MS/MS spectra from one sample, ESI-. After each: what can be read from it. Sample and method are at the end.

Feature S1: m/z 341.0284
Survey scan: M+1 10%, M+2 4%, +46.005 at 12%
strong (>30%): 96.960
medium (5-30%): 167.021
Formula candidates: C9H13N2O10S- 0.17. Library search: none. Retention 58 s. CE 30.

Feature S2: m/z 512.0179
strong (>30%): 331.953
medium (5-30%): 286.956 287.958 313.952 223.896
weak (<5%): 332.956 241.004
Likely inorganic or metal-containing ion. Retention 60 s. CE 30.

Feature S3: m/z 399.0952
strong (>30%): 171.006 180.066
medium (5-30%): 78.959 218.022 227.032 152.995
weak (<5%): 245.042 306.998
Formula candidates: C16H20N2O8P- 0.34. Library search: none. The spectrum may be mixed. Retention 60 s. CE 30.

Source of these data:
Source: Mus musculus
Mass spectrometer: Thermo Orbitrap Exploris 120
Extract: 80% methanol-water
Strain: C57BL/6J
Dose: 0 mg/kg
Treatment: saline control (gavage)
Material: ileal contents
Time: 8 weeks
Data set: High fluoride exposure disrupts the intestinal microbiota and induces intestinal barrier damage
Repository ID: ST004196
